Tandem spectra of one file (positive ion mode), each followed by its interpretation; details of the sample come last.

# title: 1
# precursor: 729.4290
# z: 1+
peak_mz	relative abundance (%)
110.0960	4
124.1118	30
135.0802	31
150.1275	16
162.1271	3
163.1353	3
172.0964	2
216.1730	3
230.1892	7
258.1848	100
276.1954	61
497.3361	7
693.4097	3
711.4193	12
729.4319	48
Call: Mass differences fit H2O to 711.4193. Tentative formulas, best first: C40H61N2O10+ (93% of fragment height). Top candidate: [M+H]+ of C40H60N2O10. If C40H61N2O10+: main product ions: 711.4193 C40H59N2O9+, 497.3361 C30H45N2O4+, 276.1954 C17H26NO2+, 258.1848 C17H24NO+, 230.1892 C16H24N+, 150.1275 C10H16N+, 135.0802 C9H11O+, 124.1118 C8H14N+. RT 7.7 min.

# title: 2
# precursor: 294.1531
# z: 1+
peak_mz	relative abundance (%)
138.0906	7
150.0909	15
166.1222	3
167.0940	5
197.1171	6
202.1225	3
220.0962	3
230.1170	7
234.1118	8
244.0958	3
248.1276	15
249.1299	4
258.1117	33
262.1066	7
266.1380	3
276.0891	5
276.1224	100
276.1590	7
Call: Tentative composition C12H24NO7+. Another ion of the same compound would help confirm this. RT 6.5 min.

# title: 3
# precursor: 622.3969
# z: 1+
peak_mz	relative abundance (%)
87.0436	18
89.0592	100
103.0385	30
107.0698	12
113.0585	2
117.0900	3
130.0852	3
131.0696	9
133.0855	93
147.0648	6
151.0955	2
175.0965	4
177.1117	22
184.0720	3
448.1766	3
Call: Likely formula C27H56O14 ([M+NH4]+, ion C27H60NO14+). Class: Organooxygen compounds. RT 6.7 min.
Assigned peaks: m/z 87.0436 C4H7O2+; m/z 89.0592 C4H9O2+; m/z 103.0385 C4H7O3+; m/z 107.0698 C4H11O3+; m/z 131.0696 C6H11O3+; m/z 133.0855 C6H13O3+; m/z 147.0648 C6H11O4+; m/z 177.1117 C8H17O4+
Structure candidates for C27H56O14 [M+NH4]+, most likely first: COCCOCCOCCOCCOCCOCCOCCOCCOCCOCCOCCOCCOCCO, p=0.24; OCCOCCOCCOCCOCCOCCOCCCOCCOCCOCCOCCOCCOCCO (in silico), p=0.04; CC(COCCOCCOCCOCCOCCOCCO)OCCOCCOCCOCCOCCOCCO (in silico), p=0.03; CC(O)COCCOCCOCCOCCOCCOCCOCCOCCOCCOCCOCCOCCO (in silico), p=0.03; not listed, p=0.66

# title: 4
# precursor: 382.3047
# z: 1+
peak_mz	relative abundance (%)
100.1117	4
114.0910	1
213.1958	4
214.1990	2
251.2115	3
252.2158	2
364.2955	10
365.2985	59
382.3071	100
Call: Mass differences fit H2O to 364.2955. Small ions: 100.1117 C6H14N+. RT 7.7 min.

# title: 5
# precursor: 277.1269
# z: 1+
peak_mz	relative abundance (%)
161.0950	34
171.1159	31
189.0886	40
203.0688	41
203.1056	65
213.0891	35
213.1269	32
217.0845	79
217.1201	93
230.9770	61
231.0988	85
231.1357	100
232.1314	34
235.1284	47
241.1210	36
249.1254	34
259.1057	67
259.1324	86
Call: Tentative composition C12H21O7+. Another ion of the same compound would help confirm this. RT 6.6 min.

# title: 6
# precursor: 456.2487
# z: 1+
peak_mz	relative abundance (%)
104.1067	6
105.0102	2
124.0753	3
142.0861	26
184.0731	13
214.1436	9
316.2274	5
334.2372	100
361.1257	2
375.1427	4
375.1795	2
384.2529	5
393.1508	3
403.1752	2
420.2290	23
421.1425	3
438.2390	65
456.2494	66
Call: Mass differences fit H2O to 438.2390, 2 H2O to 420.2290. Tentative formulas, best first: C23H39NO6P+ (77% of fragment height); C28H35NNaO3+ (78% of fragment height). Top candidate: [M+H]+ of C23H38NO6P. If C23H39NO6P+: peaks explained: 438.2390 C23H37NO5P+, 420.2290 C23H35NO4P+, 334.2372 C20H32NO3+, 316.2274 C20H30NO2+, 214.1436 C11H20NO3+, 184.0731 C5H15NO4P+, 142.0861 C7H12NO2+, 104.1067 C5H14NO+. RT 7.6 min.

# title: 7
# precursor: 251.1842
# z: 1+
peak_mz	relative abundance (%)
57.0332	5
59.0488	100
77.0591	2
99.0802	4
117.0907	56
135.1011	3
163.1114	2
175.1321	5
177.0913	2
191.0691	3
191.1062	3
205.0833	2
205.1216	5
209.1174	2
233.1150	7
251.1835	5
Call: [M+H]+ of C12H26O5; a weak lead is Tetrapropylene glycol, CC(O)COC(C)COC(C)COC(C)CO or something close to it. Class: Organooxygen compounds. RT 6.1 min.
Assigned peaks: m/z 57.0332 C3H5O+; m/z 59.0488 C3H7O+; m/z 117.0907 C6H13O2+; m/z 175.1321 C9H19O3+; m/z 251.1835 C12H27O5+ (precursor)
Structure candidates for C12H26O5 [M+H]+, most likely first: Tetrapropylene glycol, CC(O)COC(C)COC(C)COC(C)CO, p=0.26; CC(O)COCC(C)OC(C)COCC(C)O, p=0.11; not listed, p=0.63

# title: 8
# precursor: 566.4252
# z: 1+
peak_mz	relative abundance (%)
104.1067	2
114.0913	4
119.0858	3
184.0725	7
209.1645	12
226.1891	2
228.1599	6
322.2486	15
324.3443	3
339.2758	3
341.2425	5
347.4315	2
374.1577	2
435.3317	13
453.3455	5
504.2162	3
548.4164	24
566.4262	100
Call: Mass differences fit H2O to 548.4164. Small ions: 119.0858 C9H11+, 114.0913 C6H12NO+, 104.1067 C5H14NO+. RT 7.8 min.

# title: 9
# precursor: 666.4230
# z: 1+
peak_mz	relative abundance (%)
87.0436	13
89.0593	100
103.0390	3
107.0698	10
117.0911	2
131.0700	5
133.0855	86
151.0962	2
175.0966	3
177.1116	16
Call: Likely formula C29H60O15 ([M+NH4]+, ion C29H64NO15+). Class: Organooxygen compounds. RT 7.0 min.
Assigned peaks: m/z 87.0436 C4H7O2+; m/z 89.0593 C4H9O2+; m/z 107.0698 C4H11O3+; m/z 131.0700 C6H11O3+; m/z 133.0855 C6H13O3+; m/z 177.1116 C8H17O4+
Structure candidates for C29H60O15 [M+NH4]+, most likely first: COCCOCCOCCOCCOCCOCCOCCOCCOCCOCCOCCOCCOCCOCCO, p=0.16; OCCOCCOCCOCCOCCOCCOCCCOCCOCCOCCOCCOCCOCCOCCO (in silico), p=0.06; not listed, p=0.78

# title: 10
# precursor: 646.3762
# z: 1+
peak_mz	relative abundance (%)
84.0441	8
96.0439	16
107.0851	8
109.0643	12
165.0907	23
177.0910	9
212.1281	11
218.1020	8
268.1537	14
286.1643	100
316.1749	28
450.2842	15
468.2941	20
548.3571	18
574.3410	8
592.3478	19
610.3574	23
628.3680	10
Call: Tentative composition C32H56NO12+. RT 6.5 min.
Assigned peaks: m/z 84.0441 C4H6NO+; m/z 96.0439 C5H6NO+; m/z 107.0851 C8H11+; m/z 109.0643 C7H9O+; m/z 165.0907 C10H13O2+; m/z 177.0910 C11H13O2+; m/z 212.1281 C11H18NO3+; m/z 218.1020 C9H16NO5+; m/z 268.1537 C14H22NO4+; m/z 286.1643 C14H24NO5+; m/z 316.1749 C15H26NO6+; m/z 450.2842 C25H40NO6+; m/z 468.2941 C25H42NO7+; m/z 548.3571 C31H50NO7+; m/z 592.3478 C32H50NO9+; m/z 610.3574 C32H52NO10+; m/z 628.3680 C32H54NO11+

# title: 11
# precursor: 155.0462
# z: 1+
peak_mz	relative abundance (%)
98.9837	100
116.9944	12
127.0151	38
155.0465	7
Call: Likely Diethyl hydrogen phosphate, CCOP(=O)(O)OCC (C4H11O4P, [M+H]+). Class: Organic phosphoric acids and derivatives. RT 6.9 min.
Assigned peaks: m/z 98.9837 H4O4P+; m/z 127.0151 C2H8O4P+; m/z 155.0465 C4H12O4P+ (precursor)
Structure candidates for C4H11O4P [M+H]+, most likely first: Diethyl hydrogen phosphate, CCOP(=O)(O)OCC, p=0.89; not listed, p=0.11

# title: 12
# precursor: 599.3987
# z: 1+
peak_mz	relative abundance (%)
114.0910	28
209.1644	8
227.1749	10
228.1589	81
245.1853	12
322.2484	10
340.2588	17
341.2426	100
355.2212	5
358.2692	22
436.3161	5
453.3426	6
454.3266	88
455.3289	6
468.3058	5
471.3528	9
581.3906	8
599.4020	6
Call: Tentatively O=C(O)CCCCCNC(=O)CCCCCNC(=O)CCCCCNC(=O)CCCCCNC(=O)CCCCC(=O)O (C30H54N4O8, [M+H]+). Class: Fatty Acyls. RT 7.6 min.
Assigned peaks: m/z 114.0910 C6H12NO+; m/z 209.1644 C12H21N2O+; m/z 227.1749 C12H23N2O2+; m/z 228.1589 C12H22NO3+; m/z 245.1853 C12H25N2O3+; m/z 322.2484 C18H32N3O2+; m/z 340.2588 C18H34N3O3+; m/z 341.2426 C18H33N2O4+; m/z 355.2212 C18H31N2O5+; m/z 358.2692 C18H36N3O4+; m/z 436.3161 C24H42N3O4+; m/z 453.3426 C24H45N4O4+; m/z 454.3266 C24H44N3O5+; m/z 468.3058 C24H42N3O6+; m/z 471.3528 C24H47N4O5+; m/z 581.3906 C30H53N4O7+; m/z 599.4020 C30H55N4O8+ (precursor)
Structure candidates for C30H54N4O8 [M+H]+, most likely first: O=C(O)CCCCCNC(=O)CCCCCNC(=O)CCCCCNC(=O)CCCCCNC(=O)CCCCC(=O)O, p=0.51; not listed, p=0.49

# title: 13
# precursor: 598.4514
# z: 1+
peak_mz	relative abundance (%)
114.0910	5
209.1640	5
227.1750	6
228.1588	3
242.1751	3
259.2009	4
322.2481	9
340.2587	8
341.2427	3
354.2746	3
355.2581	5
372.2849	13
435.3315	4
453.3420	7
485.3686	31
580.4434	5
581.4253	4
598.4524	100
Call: Likely formula C31H59N5O6 ([M+H]+, ion C31H60N5O6+). RT 6.6 min.
Assigned peaks: m/z 114.0910 C6H12NO+; m/z 209.1640 C12H21N2O+; m/z 227.1750 C12H23N2O2+; m/z 228.1588 C12H22NO3+; m/z 242.1751 C13H24NO3+; m/z 259.2009 C13H27N2O3+; m/z 322.2481 C18H32N3O2+; m/z 340.2587 C18H34N3O3+; m/z 341.2427 C18H33N2O4+; m/z 354.2746 C19H36N3O3+; m/z 355.2581 C19H35N2O4+; m/z 372.2849 C19H38N3O4+; m/z 435.3315 C24H43N4O3+; m/z 453.3420 C24H45N4O4+; m/z 485.3686 C25H49N4O5+; m/z 580.4434 C31H58N5O5+; m/z 581.4253 C31H57N4O6+; m/z 598.4524 C31H60N5O6+ (precursor)
Structure candidates for C31H59N5O6 [M+H]+, most likely first: COC(=O)CCCCCNC(=O)CCCCCNC(=O)CCCCCNC(=O)CCCCCNC(=O)CCCCCN (in silico), p=0.14; not listed, p=0.86

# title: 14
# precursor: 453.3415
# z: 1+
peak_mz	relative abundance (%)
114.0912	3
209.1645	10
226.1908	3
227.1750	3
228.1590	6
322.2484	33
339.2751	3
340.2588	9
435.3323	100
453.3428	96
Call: Tentatively O=C1CCCCCNC(=O)CCCCCNC(=O)CCCCCNC(=O)CCCCCN1 (C24H44N4O4, [M+H]+). Class: Lactams. RT 6.0 min.
Assigned peaks: m/z 209.1645 C12H21N2O+; m/z 228.1590 C12H22NO3+; m/z 322.2484 C18H32N3O2+; m/z 340.2588 C18H34N3O3+; m/z 435.3323 C24H43N4O3+; m/z 453.3428 C24H45N4O4+ (precursor)
Structure candidates for C24H44N4O4 [M+H]+, most likely first: O=C1CCCCCNC(=O)CCCCCNC(=O)CCCCCNC(=O)CCCCCN1, p=0.64; not listed, p=0.36

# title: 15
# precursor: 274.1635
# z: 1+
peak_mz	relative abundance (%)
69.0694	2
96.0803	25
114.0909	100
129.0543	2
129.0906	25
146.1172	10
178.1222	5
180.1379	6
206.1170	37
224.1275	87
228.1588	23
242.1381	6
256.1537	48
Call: Tentatively 6-[(6-methoxy-6-oxohexyl)amino]-6-oxohexanoic acid, COC(=O)CCCCCNC(=O)CCCCC(=O)O (C13H23NO5, [M+H]+). Class: Fatty Acyls. RT 6.4 min.
Assigned peaks: m/z 96.0803 C6H10N+; m/z 114.0909 C6H12NO+; m/z 129.0906 C7H13O2+; m/z 146.1172 C7H16NO2+; m/z 178.1222 C11H16NO+; m/z 180.1379 C11H18NO+; m/z 206.1170 C12H16NO2+; m/z 224.1275 C12H18NO3+; m/z 228.1588 C12H22NO3+; m/z 242.1381 C12H20NO4+; m/z 256.1537 C13H22NO4+
Structure candidates for C13H23NO5 [M+H]+, most likely first: 6-[(6-methoxy-6-oxohexyl)amino]-6-oxohexanoic acid, COC(=O)CCCCCNC(=O)CCCCC(=O)O, p=0.67; not listed, p=0.33

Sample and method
Source given for the study: environmental samples
MS platform: LTQ Orbitrap Elite
Material: bulk seawater dissolved organic matter
Extract: solid phase extraction, PPL 200 mg
Dataset: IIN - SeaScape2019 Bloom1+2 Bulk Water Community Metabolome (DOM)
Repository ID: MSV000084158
